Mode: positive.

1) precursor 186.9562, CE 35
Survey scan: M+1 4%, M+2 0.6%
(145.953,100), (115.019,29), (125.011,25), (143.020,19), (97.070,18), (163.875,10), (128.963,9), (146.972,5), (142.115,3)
Reads as inorganic or metal-containing ion. This scan alone may not settle the call. RT = 117 s

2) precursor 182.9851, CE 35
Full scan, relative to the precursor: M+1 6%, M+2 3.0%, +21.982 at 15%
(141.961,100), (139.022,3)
Reads as inorganic or metal-containing ion. This scan alone may not settle the call. RT = 118 s

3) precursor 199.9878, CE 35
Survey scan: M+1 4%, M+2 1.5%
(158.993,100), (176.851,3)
Reads as inorganic or metal-containing ion. This scan alone may not settle the call. RT = 118 s

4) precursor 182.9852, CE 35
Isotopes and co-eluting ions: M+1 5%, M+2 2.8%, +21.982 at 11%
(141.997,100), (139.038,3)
Reads as inorganic or metal-containing ion. This scan alone may not settle the call. RT = 120 s

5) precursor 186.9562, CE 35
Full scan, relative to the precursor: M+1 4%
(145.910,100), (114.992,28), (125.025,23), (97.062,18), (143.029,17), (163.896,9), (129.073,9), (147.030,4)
Reads as inorganic or metal-containing ion. This scan alone may not settle the call. RT = 121 s

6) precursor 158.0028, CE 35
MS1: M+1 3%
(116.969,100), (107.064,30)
Reads as inorganic or metal-containing ion. RT = 122 s

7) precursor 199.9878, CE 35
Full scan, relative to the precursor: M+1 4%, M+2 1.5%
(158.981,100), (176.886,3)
Reads as inorganic or metal-containing ion. This scan alone may not settle the call. RT = 122 s

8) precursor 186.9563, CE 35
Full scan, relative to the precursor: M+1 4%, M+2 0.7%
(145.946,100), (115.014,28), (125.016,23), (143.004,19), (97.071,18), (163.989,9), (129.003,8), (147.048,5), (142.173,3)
Reads as inorganic or metal-containing ion. This scan alone may not settle the call. RT = 123 s

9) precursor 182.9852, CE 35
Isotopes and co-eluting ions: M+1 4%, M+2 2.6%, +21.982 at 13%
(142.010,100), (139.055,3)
Reads as inorganic or metal-containing ion. This scan alone may not settle the call. RT = 124 s

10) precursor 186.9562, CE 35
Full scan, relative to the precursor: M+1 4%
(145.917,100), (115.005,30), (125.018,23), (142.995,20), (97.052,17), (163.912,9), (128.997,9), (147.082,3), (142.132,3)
Reads as inorganic or metal-containing ion. This scan alone may not settle the call. RT = 126 s

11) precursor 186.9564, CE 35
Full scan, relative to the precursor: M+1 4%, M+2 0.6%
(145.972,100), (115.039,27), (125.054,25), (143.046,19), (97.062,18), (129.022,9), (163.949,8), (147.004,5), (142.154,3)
Reads as inorganic or metal-containing ion. This scan alone may not settle the call. RT = 128 s

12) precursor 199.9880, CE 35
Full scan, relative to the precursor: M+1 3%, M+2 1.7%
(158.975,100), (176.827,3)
Reads as inorganic or metal-containing ion. This scan alone may not settle the call. RT = 129 s

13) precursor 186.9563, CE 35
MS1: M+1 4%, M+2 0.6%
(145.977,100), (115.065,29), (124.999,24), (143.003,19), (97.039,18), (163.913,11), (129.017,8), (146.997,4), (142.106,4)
Reads as inorganic or metal-containing ion. This scan alone may not settle the call. RT = 130 s

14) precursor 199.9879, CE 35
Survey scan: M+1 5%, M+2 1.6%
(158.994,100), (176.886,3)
Reads as inorganic or metal-containing ion. This scan alone may not settle the call. RT = 131 s

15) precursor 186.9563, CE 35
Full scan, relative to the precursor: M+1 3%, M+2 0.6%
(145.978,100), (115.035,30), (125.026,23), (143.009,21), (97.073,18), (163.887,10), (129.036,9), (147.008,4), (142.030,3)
Reads as inorganic or metal-containing ion. This scan alone may not settle the call. RT = 132 s

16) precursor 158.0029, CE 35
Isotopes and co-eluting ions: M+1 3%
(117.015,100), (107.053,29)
Reads as inorganic or metal-containing ion. This scan alone may not settle the call. RT = 133 s

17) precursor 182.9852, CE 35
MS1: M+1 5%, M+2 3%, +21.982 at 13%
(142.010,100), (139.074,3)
Reads as inorganic or metal-containing ion. This scan alone may not settle the call. RT = 133 s

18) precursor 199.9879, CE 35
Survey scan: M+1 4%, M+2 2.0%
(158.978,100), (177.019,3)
Reads as inorganic or metal-containing ion. This scan alone may not settle the call. RT = 134 s

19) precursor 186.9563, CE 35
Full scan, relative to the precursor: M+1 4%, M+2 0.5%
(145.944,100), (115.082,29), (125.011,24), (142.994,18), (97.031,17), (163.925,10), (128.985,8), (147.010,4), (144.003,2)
Reads as inorganic or metal-containing ion. This scan alone may not settle the call. RT = 135 s

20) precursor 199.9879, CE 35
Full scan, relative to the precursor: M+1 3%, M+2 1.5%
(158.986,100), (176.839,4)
Reads as inorganic or metal-containing ion. This scan alone may not settle the call. RT = 136 s

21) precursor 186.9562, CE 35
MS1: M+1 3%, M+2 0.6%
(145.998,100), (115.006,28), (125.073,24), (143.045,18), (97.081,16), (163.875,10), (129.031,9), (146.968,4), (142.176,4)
Reads as inorganic or metal-containing ion. This scan alone may not settle the call. RT = 137 s

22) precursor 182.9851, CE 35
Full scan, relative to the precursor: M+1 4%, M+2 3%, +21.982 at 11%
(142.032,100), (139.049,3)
Reads as inorganic or metal-containing ion. This scan alone may not settle the call. RT = 138 s

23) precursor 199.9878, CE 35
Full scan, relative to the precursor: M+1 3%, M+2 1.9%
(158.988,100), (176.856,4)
Reads as inorganic or metal-containing ion. This scan alone may not settle the call. RT = 138 s

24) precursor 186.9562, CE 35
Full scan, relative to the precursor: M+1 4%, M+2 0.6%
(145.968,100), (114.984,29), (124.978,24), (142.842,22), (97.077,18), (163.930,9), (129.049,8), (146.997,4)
Reads as inorganic or metal-containing ion. RT = 139 s

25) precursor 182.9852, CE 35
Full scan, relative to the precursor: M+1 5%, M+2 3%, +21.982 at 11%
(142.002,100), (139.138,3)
Reads as inorganic or metal-containing ion. This scan alone may not settle the call. RT = 140 s

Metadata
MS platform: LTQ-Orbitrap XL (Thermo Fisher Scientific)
Run details: blank injection
Dataset: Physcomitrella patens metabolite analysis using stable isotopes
